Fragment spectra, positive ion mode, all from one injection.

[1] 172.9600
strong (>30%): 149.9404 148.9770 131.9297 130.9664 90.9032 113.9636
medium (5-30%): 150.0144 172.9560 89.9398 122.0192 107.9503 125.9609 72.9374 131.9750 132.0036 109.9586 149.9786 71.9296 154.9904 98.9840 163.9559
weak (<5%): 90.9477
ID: Reads as inorganic or metal-containing ion. Observed at 62 s.

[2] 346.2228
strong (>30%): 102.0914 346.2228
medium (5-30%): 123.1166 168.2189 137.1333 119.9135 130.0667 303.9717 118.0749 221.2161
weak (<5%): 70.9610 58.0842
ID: C17H32NO6+; most likely C17H31NO6 as [M+H]+. No structure assigned. This scan alone may not settle the call. Observed at 61 s.
Fragment ions: m/z 346.2228 C17H32NO6+ precursor | m/z 137.1333 C10H17+ | m/z 123.1166 C9H15+ | m/z 102.0914 C5H12NO+
Ranked candidates for C17H31NO6 [M+H]+: CC1(C)CC(OC(=O)CCC(=O)OCCO)CC(C)(C)N1CCO (in silico) (14%) | CC1(C)CC(OCCOC(=O)CCC(=O)O)CC(C)(C)N1CCO (in silico) (5%) | not listed (81%)

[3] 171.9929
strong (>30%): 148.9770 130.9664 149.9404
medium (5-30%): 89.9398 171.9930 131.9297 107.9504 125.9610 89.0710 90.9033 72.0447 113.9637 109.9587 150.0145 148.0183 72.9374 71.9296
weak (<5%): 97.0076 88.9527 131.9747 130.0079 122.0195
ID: Reads as inorganic or metal-containing ion. Observed at 61 s.

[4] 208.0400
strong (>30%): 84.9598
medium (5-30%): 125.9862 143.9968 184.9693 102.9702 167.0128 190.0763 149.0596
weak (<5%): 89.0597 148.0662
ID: Reads as calcium adduct ion (CaC7H10N3O2+). Observed at 59 s.

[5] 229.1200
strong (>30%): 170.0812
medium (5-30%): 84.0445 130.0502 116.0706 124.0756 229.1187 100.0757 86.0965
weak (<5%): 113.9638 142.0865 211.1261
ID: C10H17N2O4+; most likely C10H16N2O4 as [M+H]+. No structure assigned. Observed at 65 s.
Fragment ions: m/z 229.1187 C10H17N2O4+ precursor | m/z 170.0812 C8H12NO3+ (C2H5NO lost) | m/z 130.0502 C5H8NO3+ (C5H9NO lost) | m/z 124.0756 C7H10NO+ | m/z 116.0706 C5H10NO2+ | m/z 100.0757 C5H10NO+ | m/z 86.0965 C5H12N+ | m/z 84.0445 C4H6NO+

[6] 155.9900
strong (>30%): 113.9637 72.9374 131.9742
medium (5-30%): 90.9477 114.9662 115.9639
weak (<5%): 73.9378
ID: Reads as inorganic or metal-containing ion. Observed at 60 s.

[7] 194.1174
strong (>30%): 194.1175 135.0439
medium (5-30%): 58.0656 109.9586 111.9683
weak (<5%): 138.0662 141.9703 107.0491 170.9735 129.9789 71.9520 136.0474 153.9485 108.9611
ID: C11H16NO2+; most likely C11H15NO2 as [M+H]+. No structure assigned. This scan alone may not settle the call. Observed at 65 s.
Fragment ions: m/z 194.1175 C11H16NO2+ precursor | m/z 135.0439 C8H7O2+ (C3H9N lost) | m/z 107.0491 C7H7O+ (C4H9NO lost) | m/z 58.0656 C3H8N+

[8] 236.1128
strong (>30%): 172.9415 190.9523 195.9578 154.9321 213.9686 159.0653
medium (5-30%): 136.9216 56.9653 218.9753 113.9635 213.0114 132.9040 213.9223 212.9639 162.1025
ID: Reads as inorganic or metal-containing ion. Observed at 67 s.

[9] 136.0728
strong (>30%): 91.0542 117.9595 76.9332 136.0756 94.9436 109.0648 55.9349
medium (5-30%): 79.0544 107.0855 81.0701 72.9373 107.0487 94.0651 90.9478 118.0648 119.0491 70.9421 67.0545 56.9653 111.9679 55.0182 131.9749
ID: The ion is C8H10NO+. Observed at 58 s.

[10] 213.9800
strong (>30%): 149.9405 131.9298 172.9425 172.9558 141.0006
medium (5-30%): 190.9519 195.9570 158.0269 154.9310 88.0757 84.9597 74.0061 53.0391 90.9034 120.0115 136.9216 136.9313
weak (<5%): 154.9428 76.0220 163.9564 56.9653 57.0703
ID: Reads as inorganic or metal-containing ion. Observed at 59 s.

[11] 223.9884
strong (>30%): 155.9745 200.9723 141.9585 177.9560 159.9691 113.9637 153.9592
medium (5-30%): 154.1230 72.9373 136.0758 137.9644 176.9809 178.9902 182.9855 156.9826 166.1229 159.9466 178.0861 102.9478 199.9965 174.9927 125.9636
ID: Reads as inorganic or metal-containing ion. Observed at 66 s.

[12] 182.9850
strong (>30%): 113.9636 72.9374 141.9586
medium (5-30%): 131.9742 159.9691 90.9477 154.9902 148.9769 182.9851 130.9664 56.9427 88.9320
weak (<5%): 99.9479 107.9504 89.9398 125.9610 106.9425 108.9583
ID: Reads as inorganic or metal-containing ion. Observed at 63 s.

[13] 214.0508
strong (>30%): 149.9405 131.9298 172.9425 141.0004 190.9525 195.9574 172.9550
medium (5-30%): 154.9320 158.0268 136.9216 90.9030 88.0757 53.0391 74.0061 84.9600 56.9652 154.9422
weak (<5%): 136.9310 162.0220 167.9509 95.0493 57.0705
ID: Reads as metal adduct ion. Observed at 68 s.

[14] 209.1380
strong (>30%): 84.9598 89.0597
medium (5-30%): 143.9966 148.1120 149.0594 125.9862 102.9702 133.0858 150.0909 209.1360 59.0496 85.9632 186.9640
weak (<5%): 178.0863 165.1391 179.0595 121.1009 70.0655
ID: C9H21O5+; most likely C9H20O5 as [M+H]+. No structure assigned. Much of the strong signal is not assigned to this ion. Observed at 60 s.

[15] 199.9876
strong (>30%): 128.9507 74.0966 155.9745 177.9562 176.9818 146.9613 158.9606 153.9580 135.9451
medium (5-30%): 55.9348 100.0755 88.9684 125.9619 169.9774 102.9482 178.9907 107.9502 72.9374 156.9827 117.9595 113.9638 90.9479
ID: Reads as inorganic or metal-containing ion. Observed at 66 s.

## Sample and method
Organism or sample type: Mus musculus
Instrument: Q Exactive
Sample metadata: treatment: control (no sleep deprivation); health: healthy; strain: C57BL/6N; method: C18 reverse phase, positive mode, Q Exactive; material: serum; extract: methanol-water (4:1)
Title: ONR Primary - plasma
